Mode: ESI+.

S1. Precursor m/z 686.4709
57.070; 9 C4H9+
71.086; 4 C5H11+
81.070; 7 C6H9+
83.086; 7 C6H11+
85.101; 4 C6H13+
95.086; 13 C7H11+
97.101; 6 C7H13+
109.101; 3
111.117; 5 C8H15+
120.966; 100
123.117; 7 C9H15+
145.998; 4
156.192; 3
164.008; 85 C2H8NNaO4P+
225.220; 7 C15H29O+
401.206; 8 C18H35NaO6P+
523.472; 53 C33H63O4+ (C2H7NNaO4P lost)
545.453; 25 C33H62NaO4+ (C2H8NO4P lost)
Call: Composition C35H70NNaO8P+; not identified further. Class: Glycerophospholipids. Estimated probability 0.97. It comes off at 8.6 min.

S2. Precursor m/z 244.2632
55.055; 5 C4H7+ (C11H27NO lost)
57.070; 8 C4H9+ (C11H25NO lost)
69.070; 15 C5H9+ (C10H25NO lost)
71.086; 4
76.003; 4
83.086; 18 C6H11+ (C9H23NO lost)
90.969; 4
97.101; 17 C7H13+ (C8H21NO lost)
111.117; 7 C8H15+ (C7H19NO lost)
156.197; 4
216.048; 6
226.253; 100 C15H32N+ (H2O lost)
244.263; 38 precursor
Call: A weak lead: SPB 15:0;O, C15H33NO, [M+H]+. Estimated probability 0.57. It comes off at 8.6 min.

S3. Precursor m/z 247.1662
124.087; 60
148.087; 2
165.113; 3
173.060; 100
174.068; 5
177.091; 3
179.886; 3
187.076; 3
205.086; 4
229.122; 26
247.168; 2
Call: Ion formula probably C12H19N6+. This spectrum alone may not be enough to confirm it. Some main peaks are unassigned, so the spectrum may be mixed. It comes off at 8.6 min.

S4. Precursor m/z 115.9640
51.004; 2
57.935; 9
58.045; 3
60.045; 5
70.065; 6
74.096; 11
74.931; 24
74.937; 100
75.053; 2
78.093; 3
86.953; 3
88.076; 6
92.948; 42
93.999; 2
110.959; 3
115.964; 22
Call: Reads as inorganic or metal-containing ion. Estimated probability 0.80. It comes off at 8.6 min.

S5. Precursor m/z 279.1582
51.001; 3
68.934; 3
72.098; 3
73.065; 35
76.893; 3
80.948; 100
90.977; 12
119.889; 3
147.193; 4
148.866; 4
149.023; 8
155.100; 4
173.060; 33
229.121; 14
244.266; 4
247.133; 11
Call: Neutral losses: CH4O to 247.133. Fragments with one fitting formula: 73.065 C4H9O+. No formula scored well. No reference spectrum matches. It comes off at 8.6 min.

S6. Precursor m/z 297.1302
53.041; 5
59.026; 5
61.949; 5
75.999; 7
80.948; 15
82.945; 7
88.054; 5
95.085; 100 C7H11+
136.065; 6
155.106; 9 C9H15O2+ (C4H7NaO4 lost)
156.966; 5
179.884; 6
211.113; 5
215.128; 5 C11H19O4+ (C2H3NaO2 lost)
237.109; 28 C11H18NaO4+ (C2H4O2 lost)
268.230; 6
269.038; 6
297.130; 31 precursor
Call: Ion formula probably C13H22NaO6+. This spectrum alone may not be enough to confirm it. Estimated probability 0.60. It comes off at 8.7 min.
Possible structures for C13H22O6 [M+Na]+ (probability): 0.13 2,2-bis(acetyloxymethyl)pentyl acetate, CCCC(COC(C)=O)(COC(C)=O)COC(C)=O; 0.87 none of these

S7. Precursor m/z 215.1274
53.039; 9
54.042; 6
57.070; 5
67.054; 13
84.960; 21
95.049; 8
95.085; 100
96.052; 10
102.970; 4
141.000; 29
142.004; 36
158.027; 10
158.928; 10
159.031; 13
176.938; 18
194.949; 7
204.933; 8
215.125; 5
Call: Fragments with one fitting formula: 95.085 C7H11+, 95.049 C6H7O+, 67.054 C5H7+, 53.039 C4H5+. No formula scored well. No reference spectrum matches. It comes off at 8.7 min.

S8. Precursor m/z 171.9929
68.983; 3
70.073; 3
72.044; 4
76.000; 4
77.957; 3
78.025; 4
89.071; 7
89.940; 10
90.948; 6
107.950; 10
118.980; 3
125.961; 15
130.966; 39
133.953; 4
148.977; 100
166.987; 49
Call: Reads as inorganic or metal-containing ion. Estimated probability 0.80. It comes off at 8.7 min.

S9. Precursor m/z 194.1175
58.065; 19 C3H8N+ (C8H8O2 lost)
59.073; 1
135.044; 48 C8H7O2+ (C3H9N lost)
149.060; 1
176.151; 1
194.117; 100 precursor
Call: Tentatively (4-carboxyphenyl)methyl-trimethylazanium, C[N+](C)(C)Cc1ccc(C(=O)O)cc1 or a related isomer (C11H16NO2, [M]+). Estimated probability 0.52. It comes off at 8.7 min.
Possible structures for C11H16NO2 [M]+ (probability): 0.35 (4-carboxyphenyl)methyl-trimethylazanium, C[N+](C)(C)Cc1ccc(C(=O)O)cc1; 0.06 (3-carboxyphenyl)methyl-trimethylazanium, C[N+](C)(C)Cc1cccc(C(=O)O)c1; 0.59 none of these

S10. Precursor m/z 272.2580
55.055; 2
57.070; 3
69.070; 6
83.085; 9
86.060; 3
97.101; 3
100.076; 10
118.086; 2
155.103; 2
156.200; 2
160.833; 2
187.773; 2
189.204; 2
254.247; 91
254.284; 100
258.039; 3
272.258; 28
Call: Likely formula C16H33NO2 ([M+H]+, ion C16H34NO2+). It comes off at 8.7 min.

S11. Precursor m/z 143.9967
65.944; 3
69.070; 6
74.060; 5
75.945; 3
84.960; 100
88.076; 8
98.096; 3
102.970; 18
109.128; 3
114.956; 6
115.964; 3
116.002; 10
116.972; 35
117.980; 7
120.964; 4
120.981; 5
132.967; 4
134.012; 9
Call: Reads as inorganic or metal-containing ion. Estimated probability 0.80. It comes off at 8.7 min.

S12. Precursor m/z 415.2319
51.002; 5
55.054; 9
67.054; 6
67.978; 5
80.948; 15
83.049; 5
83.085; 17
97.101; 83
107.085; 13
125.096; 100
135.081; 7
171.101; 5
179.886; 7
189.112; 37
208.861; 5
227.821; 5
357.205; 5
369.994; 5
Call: Candidate ion formulas, none certain: C21H35O8+, score 0.74. If right, neutral C21H34O8, [M+H]+. Assuming C21H35O8+: peaks explained: 189.112 C9H17O4+, 171.101 C9H15O3+, 135.081 C9H11O+, 125.096 C8H13O+, 107.085 C8H11+, 97.101 C7H13+, 83.085 C6H11+, 83.049 C5H7O+, 67.054 C5H7+, 55.054 C4H7+. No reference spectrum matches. It comes off at 8.7 min.

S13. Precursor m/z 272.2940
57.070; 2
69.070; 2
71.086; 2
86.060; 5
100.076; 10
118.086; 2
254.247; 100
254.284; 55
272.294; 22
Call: Neutral losses: H2O to 254.284. No formula scored well. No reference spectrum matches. It comes off at 8.7 min.

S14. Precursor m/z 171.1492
55.054; 5 C4H7+ (C5H12N2O lost)
57.070; 6 C4H9+ (C5H10N2O lost)
69.070; 16 C5H9+ (C4H10N2O lost)
72.044; 46 C3H6NO+ (C6H13N lost)
73.028; 3
83.085; 15 C6H11+ (C3H8N2O lost)
89.071; 89 C3H9N2O+ (C6H10 lost)
93.070; 6 C7H9+ (C2H10N2O lost)
107.086; 6 C8H11+ (CH8N2O lost)
109.101; 3
111.044; 3
111.080; 4 C7H11O+ (C2H8N2 lost)
125.096; 6 C8H13O+ (CH6N2 lost)
147.969; 3
149.964; 3
153.091; 5
153.127; 4
171.149; 100 precursor
Call: Tentatively 3-Cyclohexyl-1,1-dimethylurea, CN(C)C(=O)NC1CCCCC1 or a related isomer (C9H18N2O, [M+H]+). Estimated probability 0.56. It comes off at 8.7 min.
Possible structures for C9H18N2O [M+H]+ (probability): 0.30 3-Cyclohexyl-1,1-dimethylurea, CN(C)C(=O)NC1CCCCC1; 0.70 none of these

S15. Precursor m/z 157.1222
53.939; 11
55.055; 17 C4H7+ (C5H10O2 lost)
57.070; 53 C4H9+ (C5H8O2 lost)
59.049; 40 C3H7O+ (C6H10O lost)
69.070; 67 C5H9+ (C4H8O2 lost)
74.931; 12
74.937; 28
83.085; 24 C6H11+ (C3H6O2 lost)
92.948; 14
97.065; 25 C6H9O+ (C3H8O lost)
97.101; 82 C7H13+ (C2H4O2 lost)
101.060; 14 C5H9O2+ (C4H8 lost)
111.117; 56 C8H15+ (CH2O2 lost)
115.075; 33 C6H11O2+ (C3H6 lost)
115.964; 100
133.975; 29
139.112; 23 C9H15O+ (H2O lost)
157.122; 47 precursor
Call: Likely formula C9H16O2 ([M+H]+, ion C9H17O2+). Estimated probability 0.94. It comes off at 8.7 min.

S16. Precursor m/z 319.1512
51.013; 3
70.878; 3
80.948; 7
82.945; 4
135.119; 3
231.062; 38 C11H12NaO4+ (C5H12O lost)
234.153; 3
287.125; 100 C15H20NaO4+ (CH4O lost)
319.151; 88 precursor
Call: Ion formula probably C16H24NaO5+. Estimated probability 0.54. It comes off at 8.8 min.

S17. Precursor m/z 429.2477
57.070; 33 C4H9+
83.049; 52 C5H7O+
101.060; 13 C5H9O2+
107.085; 17 C8H11+
149.096; 44 C10H13O+
191.106; 26 C12H15O2+
199.148; 10 C15H19+
201.164; 32 C15H21+
219.101; 20 C13H15O3+
229.158; 100 C16H21O+
231.174; 12 C16H23O+ (C6H14O7 lost)
233.117; 12 C14H17O3+ (C8H20O5 lost)
247.169; 63 C16H23O2+ (C6H14O6 lost)
257.153; 47
275.163; 83
293.173; 12
383.241; 10
411.237; 34 C22H35O7+ (H2O lost)
Call: Likely formula C22H36O8 ([M+H]+, ion C22H37O8+). Estimated probability 0.89. It comes off at 8.8 min.

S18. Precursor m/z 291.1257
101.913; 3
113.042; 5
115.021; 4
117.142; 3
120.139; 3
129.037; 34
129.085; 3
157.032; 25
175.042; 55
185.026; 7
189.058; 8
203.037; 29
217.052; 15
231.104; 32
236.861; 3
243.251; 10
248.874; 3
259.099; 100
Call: Neutral losses: CH4O to 259.099, C2H4O2 to 231.104. Candidate ion formulas, none certain: C13H23O5S+, score 0.64. If right, neutral C13H22O5S, [M+H]+. Assuming C13H23O5S+: fragment formulas: 259.099 C12H19O4S+, 231.104 C11H19O3S+, 217.052 C9H13O4S+, 203.037 C8H11O4S+, 189.058 C8H13O3S+, 175.042 C7H11O3S+, 157.032 C7H9O2S+, 129.037 C6H9OS+, 113.042 C6H9S+. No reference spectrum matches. It comes off at 8.9 min.

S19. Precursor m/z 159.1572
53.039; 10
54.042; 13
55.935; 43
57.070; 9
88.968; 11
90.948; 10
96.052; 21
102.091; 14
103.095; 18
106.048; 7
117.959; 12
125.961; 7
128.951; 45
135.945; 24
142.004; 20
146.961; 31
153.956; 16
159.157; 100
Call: Ion formula probably C9H20NO+. The selected precursor is its M+1 isotope peak. It comes off at 8.9 min.

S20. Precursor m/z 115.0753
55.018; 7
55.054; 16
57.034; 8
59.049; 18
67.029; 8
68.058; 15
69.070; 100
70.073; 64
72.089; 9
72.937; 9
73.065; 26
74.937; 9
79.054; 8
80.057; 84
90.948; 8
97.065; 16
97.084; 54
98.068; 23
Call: Likely formula C6H10O2 ([M+H]+, ion C6H11O2+). It comes off at 8.9 min.

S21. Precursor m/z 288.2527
57.070; 7 C4H9+
61.042; 5
88.076; 28 C4H10NO+
102.055; 29 C4H8NO2+ (C12H26O lost)
106.086; 26 C4H12NO2+ (C12H22O lost)
116.070; 100 C5H10NO2+ (C11H24O lost)
126.964; 6
155.111; 7
270.963; 6
278.807; 6
288.252; 98 precursor
Call: Tentatively 2-(dodecylamino)-3-hydroxybutanoic acid, CCCCCCCCCCCCNC(C(=O)O)C(C)O or a related isomer (C16H33NO3, [M+H]+). Estimated probability 0.56. It comes off at 8.9 min.
Possible structures for C16H33NO3 [M+H]+ (probability): 0.56 2-(dodecylamino)-3-hydroxybutanoic acid, CCCCCCCCCCCCNC(C(=O)O)C(C)O; 0.44 none of these

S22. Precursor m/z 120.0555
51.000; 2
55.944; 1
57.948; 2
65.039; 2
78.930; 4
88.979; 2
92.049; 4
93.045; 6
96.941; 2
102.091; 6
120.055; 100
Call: Likely formula C6H5N3 ([M+H]+, ion C6H6N3+). It comes off at 8.9 min.

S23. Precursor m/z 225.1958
71.086; 10 C5H11+ (C8H14N2O lost)
81.070; 9 C6H9+ (C7H16N2O lost)
84.960; 8
93.070; 8 C7H9+ (C6H16N2O lost)
95.085; 18 C7H11+ (C6H14N2O lost)
107.085; 12 C8H11+ (C5H14N2O lost)
109.101; 7 C8H13+ (C5H12N2O lost)
119.085; 10 C9H11+ (C4H14N2O lost)
123.080; 22 C8H11O+ (C5H14N2 lost)
124.112; 14 C8H14N+ (C5H11NO lost)
138.128; 8 C9H16N+ (C4H9NO lost)
151.075; 10
165.091; 8
179.900; 7
180.174; 100 C12H22N+ (CH3NO lost)
183.101; 24
190.159; 8 C13H20N+ (H2O + NH3 lost)
225.196; 10 precursor
Call: Ion formula probably C13H25N2O+. Class: Carboxylic acids and derivatives. Estimated probability 0.60. It comes off at 8.9 min.

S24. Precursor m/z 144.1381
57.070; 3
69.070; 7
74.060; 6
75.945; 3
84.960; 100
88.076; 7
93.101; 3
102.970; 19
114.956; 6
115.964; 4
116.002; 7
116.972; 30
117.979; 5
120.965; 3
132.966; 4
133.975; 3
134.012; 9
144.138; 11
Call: Ion formula probably C8H18NO+. Some main peaks are unassigned, so the spectrum may be mixed. It comes off at 8.9 min.

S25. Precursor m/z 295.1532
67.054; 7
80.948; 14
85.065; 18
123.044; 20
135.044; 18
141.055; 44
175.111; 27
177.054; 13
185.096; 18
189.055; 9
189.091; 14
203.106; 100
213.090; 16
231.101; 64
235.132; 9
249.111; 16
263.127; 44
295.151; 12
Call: Neutral losses: CH4O to 263.127, C2H6O to 249.111. Fragments with one fitting formula: 141.055 C7H9O3+, 123.044 C7H7O2+, 85.065 C5H9O+, 67.054 C5H7+. Candidate ion formulas, none certain: C16H23O5+, score 0.35. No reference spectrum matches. It comes off at 8.9 min.

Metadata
Organism or sample type: Bacteroides thetaiotaomicron
Preparation in this study: Bacterial cultures grown anaerobically in minimal medium with alkyne palmitic acid or 13C-labelled precursors; lipids analysed by LC-MS/MS on Q Exactive HF (ddMS2) and TSQ Quantis (PRM), positive mode.
Study design: Gut bacterium Bacteroides thetaiotaomicron was grown with alkyne-labelled palmitic acid to trace its sphingolipids to mouse host tissues. Wild-type and a sphingolipid-null mutant were compared for lipid transfer and effects on skin. These runs are bacterial culture MS analyses with isotope-labelled and alkyne-labelled precursors.
Genotype: wild type
Method: positive mode, data-dependent MS2
Treatment: alkyne palmitic acid
Strain: VPI-5482
Dataset: Labeled B. thetaiotaomicron sphingolipids and host systems
Keywords: Metabolomics, Microbiome
